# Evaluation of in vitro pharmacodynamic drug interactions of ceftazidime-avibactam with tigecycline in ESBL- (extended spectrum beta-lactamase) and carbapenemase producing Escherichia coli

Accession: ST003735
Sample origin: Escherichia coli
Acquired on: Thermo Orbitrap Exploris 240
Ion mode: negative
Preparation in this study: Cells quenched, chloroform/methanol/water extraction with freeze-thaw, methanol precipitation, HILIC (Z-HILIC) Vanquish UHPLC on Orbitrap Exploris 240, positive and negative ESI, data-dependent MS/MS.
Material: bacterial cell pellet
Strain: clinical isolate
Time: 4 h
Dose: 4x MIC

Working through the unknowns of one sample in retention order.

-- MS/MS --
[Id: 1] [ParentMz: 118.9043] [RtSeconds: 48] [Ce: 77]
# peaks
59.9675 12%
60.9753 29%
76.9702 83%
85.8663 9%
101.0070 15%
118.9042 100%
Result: Reads as inorganic or metal-containing ion.

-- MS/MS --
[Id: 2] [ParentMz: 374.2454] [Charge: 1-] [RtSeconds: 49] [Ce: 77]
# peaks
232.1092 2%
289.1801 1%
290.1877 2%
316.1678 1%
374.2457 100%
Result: Tentatively CC(C)(C)C(=O)Nc1cc(NC(=O)C(C)(C)C)cc(NC(=O)C(C)(C)C)c1 (C21H33N3O3, [M-H]-). Likely class: Benzene and substituted derivatives.
Fragment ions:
232.1092 C12H14N3O2- (loss of C9H18O)
289.1801 C16H23N3O2-•
290.1877 C16H24N3O2- (loss of C5H8O)
316.1678 C17H22N3O3- (loss of C4H10)
374.2457 C21H32N3O3- precursor
Possible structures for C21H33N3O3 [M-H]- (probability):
0.55 CC(C)(C)C(=O)Nc1cc(NC(=O)C(C)(C)C)cc(NC(=O)C(C)(C)C)c1
0.45 none of these

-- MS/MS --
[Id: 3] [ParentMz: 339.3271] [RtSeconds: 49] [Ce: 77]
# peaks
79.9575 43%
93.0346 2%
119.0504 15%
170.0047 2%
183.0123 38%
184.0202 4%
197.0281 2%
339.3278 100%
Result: Tentative composition C22H43O2-. The spectrum may be mixed.

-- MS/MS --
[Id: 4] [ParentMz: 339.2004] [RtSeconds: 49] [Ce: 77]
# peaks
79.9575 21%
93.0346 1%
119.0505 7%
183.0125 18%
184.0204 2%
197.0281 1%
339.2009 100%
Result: Probably not a sample metabolite as such: calcium adduct ion, CaC13H35N2O3S-.

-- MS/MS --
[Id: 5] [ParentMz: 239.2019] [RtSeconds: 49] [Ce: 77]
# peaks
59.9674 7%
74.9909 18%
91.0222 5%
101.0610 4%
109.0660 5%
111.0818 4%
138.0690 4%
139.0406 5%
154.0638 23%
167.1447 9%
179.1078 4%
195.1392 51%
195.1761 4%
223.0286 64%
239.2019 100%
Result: Ion formula C15H27O2-; adduct and structure open.

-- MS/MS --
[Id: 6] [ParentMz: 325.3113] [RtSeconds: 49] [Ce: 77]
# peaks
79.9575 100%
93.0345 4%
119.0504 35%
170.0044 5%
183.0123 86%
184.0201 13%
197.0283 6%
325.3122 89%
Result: Tentative composition C21H41O2-. The spectrum may be mixed.

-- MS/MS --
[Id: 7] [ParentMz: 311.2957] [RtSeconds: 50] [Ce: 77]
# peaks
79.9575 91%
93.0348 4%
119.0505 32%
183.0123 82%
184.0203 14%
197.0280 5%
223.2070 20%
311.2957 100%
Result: Ion C20H39O2-, likely [M-H]- of C20H40O2; structure open. The spectrum may be mixed.

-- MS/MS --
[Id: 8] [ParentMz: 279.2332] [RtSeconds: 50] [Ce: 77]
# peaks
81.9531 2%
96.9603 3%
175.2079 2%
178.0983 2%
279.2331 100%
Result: Tentative composition C18H31O2-.

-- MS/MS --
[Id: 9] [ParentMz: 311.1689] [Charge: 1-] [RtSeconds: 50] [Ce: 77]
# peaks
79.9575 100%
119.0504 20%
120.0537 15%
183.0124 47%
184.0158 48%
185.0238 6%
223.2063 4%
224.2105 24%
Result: Ion C17H27O3S-, likely [M-H]- of C17H28O3S; structure open. Likely class: Benzene and substituted derivatives. A better scan would help confirm this.
Fragment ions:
119.0504 C8H7O- (loss of C9H20O2S)
183.0124 C8H7O3S- (loss of C9H20)
223.2063 C15H27O- (loss of C2O2S)
Possible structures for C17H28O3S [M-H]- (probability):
0.07 4-undecan-3-ylbenzenesulfonic acid, CCCCCCCCC(CC)c1ccc(S(=O)(=O)O)cc1
0.07 4-undecan-2-ylbenzenesulfonic acid, CCCCCCCCCC(C)c1ccc(S(=O)(=O)O)cc1
0.86 none of these

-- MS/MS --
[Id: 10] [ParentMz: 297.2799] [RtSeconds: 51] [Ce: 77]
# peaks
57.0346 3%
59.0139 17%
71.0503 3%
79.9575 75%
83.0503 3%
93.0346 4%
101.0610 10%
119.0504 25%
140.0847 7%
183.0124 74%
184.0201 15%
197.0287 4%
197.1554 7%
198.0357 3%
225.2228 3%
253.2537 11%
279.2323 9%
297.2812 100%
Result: Ion formula C19H37O2-; adduct and structure open. The spectrum may be mixed.

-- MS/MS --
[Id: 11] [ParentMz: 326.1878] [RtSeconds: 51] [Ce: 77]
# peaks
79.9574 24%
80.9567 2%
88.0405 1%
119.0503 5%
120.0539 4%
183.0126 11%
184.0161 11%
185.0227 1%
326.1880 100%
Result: Ion C18H29O3S-, likely [M-H]- of C18H30O3S; structure open. Likely class: Benzene and substituted derivatives. The selected precursor is its M+1 isotope peak.

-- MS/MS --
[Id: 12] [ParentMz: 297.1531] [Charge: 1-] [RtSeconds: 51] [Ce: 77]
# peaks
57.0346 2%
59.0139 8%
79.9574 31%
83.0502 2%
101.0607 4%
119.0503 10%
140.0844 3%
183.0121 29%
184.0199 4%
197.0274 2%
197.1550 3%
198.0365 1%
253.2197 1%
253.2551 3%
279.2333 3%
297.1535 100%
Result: Tentatively 4-decan-3-ylbenzenesulfonic acid, CCCCCCCC(CC)c1ccc(S(=O)(=O)O)cc1 or a related isomer (C16H26O3S, [M-H]-). Likely class: Benzene and substituted derivatives. The spectrum may be mixed.
Fragment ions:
57.0346 C3H5O-
59.0139 C2H3O2-
83.0502 C5H7O-
101.0607 C5H9O2- (loss of C11H16OS)
119.0503 C8H7O- (loss of C8H18O2S)
183.0121 C8H7O3S- (loss of C8H18)
184.0199 C8H8O3S-•
197.0274 C9H9O3S- (loss of C7H16)
197.1550 C12H21O2- (loss of C4H4OS)
297.1535 C16H25O3S- precursor
Possible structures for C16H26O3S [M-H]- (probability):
0.26 4-decan-3-ylbenzenesulfonic acid, CCCCCCCC(CC)c1ccc(S(=O)(=O)O)cc1
0.13 4-decan-5-ylbenzenesulfonic acid, CCCCCC(CCCC)c1ccc(S(=O)(=O)O)cc1
0.10 C10-LAS, CCCCCCC(CCC)c1ccc(S(=O)(=O)O)cc1
0.09 4-decan-2-ylbenzenesulfonic acid, CCCCCCCCC(C)c1ccc(S(=O)(=O)O)cc1
0.42 none of these

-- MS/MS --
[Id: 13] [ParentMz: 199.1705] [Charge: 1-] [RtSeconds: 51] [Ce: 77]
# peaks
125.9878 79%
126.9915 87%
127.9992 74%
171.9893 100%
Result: Ion C12H23O2-, likely [M-H]- of C12H24O2; structure open. Some main peaks are unassigned, so the spectrum may be mixed.

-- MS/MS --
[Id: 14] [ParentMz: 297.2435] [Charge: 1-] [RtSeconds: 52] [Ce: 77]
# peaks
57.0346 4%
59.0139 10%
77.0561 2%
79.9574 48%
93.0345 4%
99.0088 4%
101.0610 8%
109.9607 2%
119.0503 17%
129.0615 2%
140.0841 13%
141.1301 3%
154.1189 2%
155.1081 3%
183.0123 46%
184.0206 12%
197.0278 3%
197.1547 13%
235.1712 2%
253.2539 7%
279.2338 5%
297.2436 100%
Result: Ion C18H33O3-, likely [M-H]- of C18H34O3; structure open. The spectrum may be mixed.

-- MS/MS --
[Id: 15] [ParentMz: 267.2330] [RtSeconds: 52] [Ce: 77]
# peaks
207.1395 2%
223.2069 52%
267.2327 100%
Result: Ion formula C17H31O2-; adduct and structure open. A better scan would help confirm this.
Fragment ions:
223.2069 C15H27O- (loss of C2H4O)
267.2327 C17H31O2- precursor

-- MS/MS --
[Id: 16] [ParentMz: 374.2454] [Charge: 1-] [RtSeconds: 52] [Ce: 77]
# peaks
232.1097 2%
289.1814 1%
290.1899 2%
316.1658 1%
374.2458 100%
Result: Tentatively CC(C)(C)C(=O)Nc1cc(NC(=O)C(C)(C)C)cc(NC(=O)C(C)(C)C)c1 (C21H33N3O3, [M-H]-). Likely class: Benzene and substituted derivatives.
Fragment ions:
232.1097 C12H14N3O2- (loss of C9H18O)
289.1814 C18H25O3- (loss of C3H7N3)
290.1899 C18H26O3-•
374.2458 C21H32N3O3- precursor
Possible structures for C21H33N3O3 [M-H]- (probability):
0.55 CC(C)(C)C(=O)Nc1cc(NC(=O)C(C)(C)C)cc(NC(=O)C(C)(C)C)c1
0.45 none of these
